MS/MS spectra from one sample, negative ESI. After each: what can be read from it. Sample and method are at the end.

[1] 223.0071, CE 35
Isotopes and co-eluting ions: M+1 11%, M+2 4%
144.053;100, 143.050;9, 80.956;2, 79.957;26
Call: Likely formula C10H8O4S ([M-H]-, ion C10H7O4S-). Some main peaks are unassigned, so the spectrum may be mixed. Retention 50 s.

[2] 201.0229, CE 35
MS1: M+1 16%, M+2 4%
123.045;100 C7H7O2- (CH2O2S lost), 122.037;3, 121.065;13 C8H9O- (SO3 lost), 108.021;2, 81.953;4, 80.965;5 HO3S- (C8H8O lost), 79.957;31
Call: Likely formula C8H10O4S ([M-H]-, ion C8H9O4S-). A better scan would help confirm this. Estimated probability 0.82. Retention 51 s.
Chance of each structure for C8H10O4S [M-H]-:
- 4-ethylphenyl hydrogen sulfate, CCc1ccc(OS(=O)(=O)O)cc1 (16%)
- 3-ethylphenyl sulfate, CCc1cccc(OS(=O)(=O)O)c1 (4%)
- 2,5-dimethylphenyl hydrogen sulfate, Cc1ccc(C)c(OS(=O)(=O)O)c1 (3%)
- none of these (77%)

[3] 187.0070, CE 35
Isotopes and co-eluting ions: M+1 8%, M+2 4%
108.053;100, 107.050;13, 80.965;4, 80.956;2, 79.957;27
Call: Ion formula C7H7O4S-; adduct and structure open. Some main peaks are unassigned, so the spectrum may be mixed. Retention 51 s.

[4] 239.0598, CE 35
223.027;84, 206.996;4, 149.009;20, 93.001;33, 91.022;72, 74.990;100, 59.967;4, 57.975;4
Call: Precursor loses C6H10O4 to 93.001. Tentative formulas, best first: C8H15O6S- (score 0.13, explains 77%). Retention 53 s.

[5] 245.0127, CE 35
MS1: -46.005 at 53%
245.012;3 precursor, 165.091;68, 165.055;100 C9H9O3- (SO3 lost), 164.084;10, 137.024;28 C7H5O3- (C2H4O3S lost), 136.016;11 C7H4O3-•, 124.991;2, 108.021;14 C6H4O2-•,
107.050;2, 93.034;32 C6H5O- (C3H4O5S lost), 92.026;40 C6H4O-•, 80.965;46 HO3S- (C9H8O3 lost), 79.957;42
Call: Tentative composition C9H9O6S-. Estimated probability 0.89. Retention 53 s.

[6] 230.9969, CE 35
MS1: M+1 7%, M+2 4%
230.996;3 precursor, 151.039;100 C8H7O3- (SO3 lost), 136.016;10 C7H4O3-•, 123.045;13 C7H7O2- (CO4S lost), 122.037;3, 110.975;2, 92.026;36 C6H4O-•, 79.957;3
Call: [M-H]- of C8H8O6S; a weak lead is methyl-4-hydroxybenzoate O-sulfate, COC(=O)c1ccc(OS(=O)(=O)O)cc1 or something close to it. Estimated probability 0.51. Retention 53 s.
Chance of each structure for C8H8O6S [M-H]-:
- methyl-4-hydroxybenzoate O-sulfate, COC(=O)c1ccc(OS(=O)(=O)O)cc1 (45%)
- Vanillin-4-sulfate, COc1cc(C=O)ccc1OS(=O)(=O)O (4%)
- COC(=O)c1cccc(OS(=O)(=O)O)c1 (in silico) (3%)
- none of these (48%)

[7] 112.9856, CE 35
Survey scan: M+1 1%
68.995;100 CF3- (CO2 lost), 41.003;3
Call: [M-H]- of C2HF3O2; a weak lead is Trifluoroacetic acid, O=C(O)C(F)(F)F or something close to it. Class: Carboxylic acids and derivatives. Estimated probability 0.52. Retention 53 s.
Chance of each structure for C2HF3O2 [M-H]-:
- Trifluoroacetic acid, O=C(O)C(F)(F)F (49%)
- none of these (51%)

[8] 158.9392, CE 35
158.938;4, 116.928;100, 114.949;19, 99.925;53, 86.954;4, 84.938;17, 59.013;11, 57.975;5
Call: Reads as inorganic or metal-containing ion. Estimated probability 0.80. Retention 53 s.

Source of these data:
Source: Homo sapiens
Acquired on: Thermo Orbitrap Fusion Lumos Tribrid
This injection: clinical group: leukemia, short-term responder to CD19 CAR T therapy; method: HILIC negative; material: bone marrow serum; treatment: CD19 CAR T cell therapy; time: day 28 after CAR T infusion; sample source: Bone marrow serum
Project: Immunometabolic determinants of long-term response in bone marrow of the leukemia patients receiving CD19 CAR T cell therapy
